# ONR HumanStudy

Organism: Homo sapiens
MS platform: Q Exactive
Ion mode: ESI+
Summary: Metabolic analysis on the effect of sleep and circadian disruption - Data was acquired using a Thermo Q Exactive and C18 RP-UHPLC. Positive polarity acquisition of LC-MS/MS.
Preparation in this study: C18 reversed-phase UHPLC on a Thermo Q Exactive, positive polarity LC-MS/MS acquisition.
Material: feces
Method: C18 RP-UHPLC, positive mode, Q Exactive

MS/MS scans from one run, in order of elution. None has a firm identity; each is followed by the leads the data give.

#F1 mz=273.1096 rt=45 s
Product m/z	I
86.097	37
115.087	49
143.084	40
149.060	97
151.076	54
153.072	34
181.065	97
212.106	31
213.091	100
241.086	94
Low-mass fragments fit 115.087 C5H11N2O+, 86.097 C5H12N+. Often a marker: 86.097 (leucine or isoleucine immonium); isomers are possible.

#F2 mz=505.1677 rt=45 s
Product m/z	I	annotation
84.082	1
116.072	1
130.067	1
155.895	1
175.036	15	C8H8NaO3+
185.044	2	C8H9O5+
188.071	9
205.100	2
343.119	3	C19H19O6+
505.168	100	C23H30NaO11+ precursor
Ion C23H30NaO11+, likely [M+Na]+ of C23H30O11; structure open. This scan alone may not settle the call.
Ranked candidates for C23H30O11 [M+Na]+: COc1cc(C(CO)C(O)c2ccc(OC3OC(CO)C(O)C(O)C3O)c(OC)c2)ccc1O, p=12% | not listed, p=88%

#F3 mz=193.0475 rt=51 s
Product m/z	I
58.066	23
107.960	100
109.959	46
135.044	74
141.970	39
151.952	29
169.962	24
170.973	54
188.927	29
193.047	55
The ion is C8H10NaO4+. Another ion of the same compound would help confirm this. Some main peaks are unassigned, so the spectrum may be mixed.

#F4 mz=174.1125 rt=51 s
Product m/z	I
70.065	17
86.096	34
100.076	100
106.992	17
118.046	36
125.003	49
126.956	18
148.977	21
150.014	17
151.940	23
Ion C8H16NO3+, likely [M+H]+ of C8H15NO3; structure open. Some main peaks are unassigned, so the spectrum may be mixed.

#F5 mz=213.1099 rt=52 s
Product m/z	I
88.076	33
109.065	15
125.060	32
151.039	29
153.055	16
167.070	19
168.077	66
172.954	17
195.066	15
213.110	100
Low-mass fragments fit 88.076 C4H10NO+.

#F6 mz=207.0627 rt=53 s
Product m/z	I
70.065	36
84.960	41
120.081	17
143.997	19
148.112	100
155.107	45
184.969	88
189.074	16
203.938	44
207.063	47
Low-mass fragments fit 70.065 C4H8N+. Often a marker: 70.065 (proline immonium); isomers are possible.

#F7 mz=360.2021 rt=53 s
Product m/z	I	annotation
84.082	10	C5H10N+
85.028	18	C4H5O2+
97.029	9	C5H5O2+
102.091	100	C5H12NO+
123.117	15	C9H15+
127.041	12
137.061	7	C8H9O2+
145.051	14
181.050	34	C9H9O4+
360.202	37	C17H30NO7+ precursor
Ion C17H30NO7+, likely [M+H]+ of C17H29NO7; structure open. This scan alone may not settle the call.
Ranked candidates for C17H29NO7 [M+H]+: CC1(C)CC(OC(=O)CC(CC(=O)O)C(=O)O)CC(C)(C)N1CCO (in silico), p=11% | not listed, p=89%

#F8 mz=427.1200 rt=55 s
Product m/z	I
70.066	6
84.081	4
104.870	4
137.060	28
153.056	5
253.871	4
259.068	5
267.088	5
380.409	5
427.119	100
Low-mass fragments fit 84.081 C5H10N+, 70.066 C4H8N+. Often a marker: 84.081 (lysine or pipecolate immonium), 70.066 (proline immonium); isomers are possible.

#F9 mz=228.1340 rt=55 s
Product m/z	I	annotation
70.065	7	C4H8N+
72.081	3
86.096	47	C5H12N+
114.091	100	C6H12NO+
115.095	14
116.071	45	C5H10NO2+
128.951	5
163.940	8
181.951	7
228.134	38	C10H18N3O3+ precursor
Tentative composition C10H18N3O3+.

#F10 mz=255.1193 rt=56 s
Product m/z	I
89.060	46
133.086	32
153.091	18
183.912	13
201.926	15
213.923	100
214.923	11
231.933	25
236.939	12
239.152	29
Low-mass fragments fit 89.060 C4H9O2+. Often a marker: 89.060 (polyethylene glycol unit); isomers are possible.

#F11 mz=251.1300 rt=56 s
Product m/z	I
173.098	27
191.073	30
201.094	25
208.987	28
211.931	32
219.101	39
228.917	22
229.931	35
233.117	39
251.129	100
Unassigned.

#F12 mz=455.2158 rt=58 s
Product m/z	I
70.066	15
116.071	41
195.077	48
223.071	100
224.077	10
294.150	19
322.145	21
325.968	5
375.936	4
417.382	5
Formula candidates: C25H31N2O6+, score 0.15. Low-mass fragments fit 116.071 C5H10NO2+, 70.066 C4H8N+. Often a marker: 70.066 (proline immonium); isomers are possible.

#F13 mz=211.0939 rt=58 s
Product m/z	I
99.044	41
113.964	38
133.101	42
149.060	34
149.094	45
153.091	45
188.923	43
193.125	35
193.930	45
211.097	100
No confident match or formula.

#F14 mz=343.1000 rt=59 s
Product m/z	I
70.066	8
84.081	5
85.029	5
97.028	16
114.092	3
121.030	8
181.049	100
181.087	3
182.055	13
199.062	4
Formula candidates: C14H14F3N4O3+, score 0.14. Mass differences fit C6H10O5 to 181.049. Low-mass fragments fit 70.066 C4H8N+.

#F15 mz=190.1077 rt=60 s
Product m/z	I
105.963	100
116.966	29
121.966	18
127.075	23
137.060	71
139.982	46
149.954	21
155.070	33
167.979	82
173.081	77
Ion C8H16NO4+, likely [M+NH4]+ of C8H12O4; structure open. Some main peaks are unassigned, so the spectrum may be mixed.

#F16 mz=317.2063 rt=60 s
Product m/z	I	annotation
70.065	28	C4H8N+
72.081	13	C4H10N+
84.081	100	C5H10N+
86.097	12	C5H12N+
98.097	19	C6H12N+
128.071	58	C6H10NO2+
130.086	51	C6H12NO2+
142.087	27	C7H12NO2+
203.103	22	C8H15N2O4+
317.206	23	C15H29N2O5+ precursor
Ion C15H29N2O5+, likely [M+H]+ of C15H28N2O5; structure open.

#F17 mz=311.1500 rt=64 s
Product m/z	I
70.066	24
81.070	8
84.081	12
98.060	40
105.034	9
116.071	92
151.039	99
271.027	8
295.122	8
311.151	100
Formula candidates: C17H19N4O2+, score 0.38. Low-mass fragments fit 116.071 C5H10NO2+, 84.081 C5H10N+, 81.070 C6H9+, 70.066 C4H8N+. Often a marker: 70.066 (proline immonium); isomers are possible.

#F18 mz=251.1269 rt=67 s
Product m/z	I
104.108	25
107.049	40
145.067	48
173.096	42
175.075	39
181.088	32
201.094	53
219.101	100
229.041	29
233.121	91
Mass differences fit CH4O to 219.101. Low-mass fragments fit 104.108 C5H14NO+. Often a marker: 104.108 (choline); isomers are possible.

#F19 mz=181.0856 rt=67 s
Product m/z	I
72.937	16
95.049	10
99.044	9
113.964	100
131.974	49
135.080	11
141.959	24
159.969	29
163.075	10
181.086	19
The ion is C10H13O3+. This scan alone may not settle the call. Some main peaks are unassigned, so the spectrum may be mixed.

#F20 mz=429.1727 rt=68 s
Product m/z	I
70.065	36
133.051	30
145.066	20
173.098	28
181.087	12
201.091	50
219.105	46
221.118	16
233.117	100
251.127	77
Low-mass fragments fit 70.065 C4H8N+. Often a marker: 70.065 (proline immonium); isomers are possible.

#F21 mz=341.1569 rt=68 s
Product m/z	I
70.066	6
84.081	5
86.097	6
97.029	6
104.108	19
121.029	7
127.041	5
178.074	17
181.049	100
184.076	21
Low-mass fragments fit 104.108 C5H14NO+, 86.097 C5H12N+, 70.066 C4H8N+. Often a marker: 104.108 (choline); isomers are possible.

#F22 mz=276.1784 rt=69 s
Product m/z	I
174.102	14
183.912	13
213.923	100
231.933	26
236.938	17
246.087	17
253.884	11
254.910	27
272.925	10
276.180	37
Tentative composition C13H26NO5+. The call may need more than this one scan. Some main peaks are unassigned, so the spectrum may be mixed.

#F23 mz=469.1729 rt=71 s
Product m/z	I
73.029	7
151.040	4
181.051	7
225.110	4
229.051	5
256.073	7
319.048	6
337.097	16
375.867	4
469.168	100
Low-mass fragments fit 73.029 C3H5O2+.

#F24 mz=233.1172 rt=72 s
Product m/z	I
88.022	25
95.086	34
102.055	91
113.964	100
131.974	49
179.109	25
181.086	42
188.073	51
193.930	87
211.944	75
Tentative composition C14H17O3+. The call may need more than this one scan. Some main peaks are unassigned, so the spectrum may be mixed.

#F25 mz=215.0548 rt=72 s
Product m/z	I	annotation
99.044	45	C5H7O2+
127.039	100	C6H7O3+
137.060	10	C8H9O2+
144.081	85
155.034	14	C7H7O4+
169.086	17
181.088	11
192.948	10
193.947	8
215.055	36	C9H11O6+ precursor
Ion C9H11O6+, likely [M+H]+ of C9H10O6; structure open.

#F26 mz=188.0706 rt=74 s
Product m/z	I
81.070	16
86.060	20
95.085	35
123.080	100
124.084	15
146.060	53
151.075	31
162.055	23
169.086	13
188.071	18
Tentative composition C11H10NO2+. Some main peaks are unassigned, so the spectrum may be mixed.

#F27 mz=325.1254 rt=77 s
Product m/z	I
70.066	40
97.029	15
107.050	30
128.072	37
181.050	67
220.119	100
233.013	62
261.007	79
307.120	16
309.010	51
Low-mass fragments fit 107.050 C7H7O+, 97.029 C5H5O2+, 70.066 C4H8N+. Often a marker: 70.066 (proline immonium); isomers are possible.

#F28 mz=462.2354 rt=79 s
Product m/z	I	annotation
135.080	10	C9H11O+
161.098	8
175.075	14	C11H11O2+
187.112	8	C13H15O+
203.110	14
217.122	10	C14H17O2+
229.122	9	C15H17O2+
247.132	34	C15H19O3+
265.143	100	C15H21O4+
266.146	20
Tentative composition C21H36NO10+. Another ion of the same compound would help confirm this.

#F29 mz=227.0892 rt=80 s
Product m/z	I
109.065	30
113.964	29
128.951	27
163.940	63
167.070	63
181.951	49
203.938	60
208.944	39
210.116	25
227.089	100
Not annotated.

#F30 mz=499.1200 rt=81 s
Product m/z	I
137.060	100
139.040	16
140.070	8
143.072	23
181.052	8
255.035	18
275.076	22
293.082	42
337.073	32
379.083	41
Unassigned.
